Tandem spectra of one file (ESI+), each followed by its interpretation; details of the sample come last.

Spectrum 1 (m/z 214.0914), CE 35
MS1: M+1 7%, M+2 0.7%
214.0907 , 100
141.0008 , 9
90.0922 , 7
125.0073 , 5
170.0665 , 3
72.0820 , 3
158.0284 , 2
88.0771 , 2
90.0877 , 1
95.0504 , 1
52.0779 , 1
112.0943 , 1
Tentative composition C7H18NO4S+. What was isolated is the M+2 isotope of that ion. Eluted at 688 s.

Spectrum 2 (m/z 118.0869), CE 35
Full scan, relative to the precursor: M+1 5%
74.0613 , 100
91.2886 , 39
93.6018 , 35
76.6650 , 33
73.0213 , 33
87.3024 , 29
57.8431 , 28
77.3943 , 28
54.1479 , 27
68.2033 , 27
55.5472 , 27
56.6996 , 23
Ion formula C5H12NO2+; adduct and structure open. This scan alone may not settle the call. Some main peaks are unassigned, so the spectrum may be mixed. Eluted at 685 s.

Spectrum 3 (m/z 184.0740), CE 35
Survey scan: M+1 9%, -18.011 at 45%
184.0742 , 100 precursor
86.0975 , 30 C5H12N+
125.0009 , 23 C2H6O4P+
142.9489 , 10
113.1082 , 8
144.1530 , 7
121.1010 , 6
69.9092 , 6
[M]+ of C5H15NO4P: Phosphocholine, C[N+](C)(C)CCOP(=O)([O-])O. This scan alone may not settle the call. Estimated probability 0.90. Eluted at 685 s.
Chance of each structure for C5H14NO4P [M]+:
Phosphocholine, C[N+](C)(C)CCOP(=O)([O-])O: 90%
something else: 10%

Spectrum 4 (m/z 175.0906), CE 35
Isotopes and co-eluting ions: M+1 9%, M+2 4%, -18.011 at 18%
130.0328 , 100 C5H8NOS+
88.0224 , 80 C3H6NS+
86.0071 , 7 C3H4NS+
70.0660 , 7 C4H8N+
116.0710 , 5
121.9599 , 4
132.9680 , 4
[M+H]+ of C7H14N2OS; best candidate, uncertain: N,N-dimethylmorpholine-4-carbothioamide, CN(C)C(=S)N1CCOCC1. Estimated probability 0.59. Eluted at 692 s.
Chance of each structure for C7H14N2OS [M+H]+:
N,N-dimethylmorpholine-4-carbothioamide, CN(C)C(=S)N1CCOCC1: 59%
something else: 41%

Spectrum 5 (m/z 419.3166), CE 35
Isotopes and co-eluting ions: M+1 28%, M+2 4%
149.0239 , 100 C8H5O3+
71.0866 , 53 C5H11+
85.1021 , 32 C6H13+
57.0709 , 18 C4H9+
330.1632 , 4
191.0742 , 4
119.8927 , 4
195.1618 , 4
204.7867 , 4
165.1665 , 4
92.9616 , 4
C26H43O4+; most likely C26H42O4 as [M+H]+. No structure assigned. Likely class: Benzene and substituted derivatives. Estimated probability 0.97. Eluted at 692 s.
Chance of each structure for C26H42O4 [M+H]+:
Diisononyl phthalate, CC(C)CCCCCCOC(=O)c1ccccc1C(=O)OCCCCCCC(C)C: 30%
Bis(3,5,5-trimethylhexyl) phthalate, CC(CCOC(=O)c1ccccc1C(=O)OCCC(C)CC(C)(C)C)CC(C)(C)C: 5%
bis(2,4-dimethylheptyl) benzene-1,2-dicarboxylate, CCCC(C)CC(C)COC(=O)c1ccccc1C(=O)OCC(C)CC(C)CCC: 3%
something else: 62%

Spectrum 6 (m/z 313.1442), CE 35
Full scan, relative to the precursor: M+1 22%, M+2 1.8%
91.0551 , 100 C7H7+
149.0239 , 41 C8H5O3+
193.1352 , 4
176.0271 , 2
Likely Benzyl butyl phthalate, CCCCOC(=O)c1ccccc1C(=O)OCc1ccccc1 or a close isomer (C19H20O4, [M+H]+). Likely class: Benzene and substituted derivatives. Estimated probability 0.86. Eluted at 699 s.
Chance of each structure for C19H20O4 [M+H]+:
Benzyl butyl phthalate, CCCCOC(=O)c1ccccc1C(=O)OCc1ccccc1: 86%
something else: 14%

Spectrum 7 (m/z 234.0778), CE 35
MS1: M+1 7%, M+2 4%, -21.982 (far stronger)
144.9937 , 100 C3H6NaO3S+
234.0753 , 30
173.0818 , 18
217.1081 , 15
112.0741 , 12 C4H11NNaO+
163.0045 , 8 C3H8NaO4S+
155.0714 , 7
111.0447 , 5 C6H7O2+
68.9659 , 4
[M+Na]+ of C7H17NO4S; best candidate, uncertain: C[N+](C)(CCO)CCCS(=O)(=O)[O-]. Likely class: Organic sulfonic acids and derivatives. Estimated probability 0.59. Eluted at 696 s.
Chance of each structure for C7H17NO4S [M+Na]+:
C[N+](C)(CCO)CCCS(=O)(=O)[O-]: 59%
something else: 41%

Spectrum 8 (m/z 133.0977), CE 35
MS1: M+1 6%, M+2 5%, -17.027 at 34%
70.0661 , 100 C4H8N+
116.0714 , 82 C5H10NO2+
88.0225 , 12
115.0872 , 11 C5H11N2O+
133.0979 , 5 precursor
Likely Ornithine, NCCCC(N)C(=O)O (C5H12N2O2, [M+H]+). Likely class: Carboxylic acids and derivatives. Estimated probability 0.83. Eluted at 696 s.
Chance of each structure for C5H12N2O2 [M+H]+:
Ornithine, NCCCC(N)C(=O)O: 83%
something else: 17%

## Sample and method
Sample origin: Mus musculus
MS platform: Thermo Q Exactive Orbitrap
Health: diabetic pregnancy (hyperglycemic)
Time: embryonic day 10
Treatment: 13C-glucose infusion of dam for 3 hours
Genotype: Akita diabetic dam
Material: fetal heart
Title: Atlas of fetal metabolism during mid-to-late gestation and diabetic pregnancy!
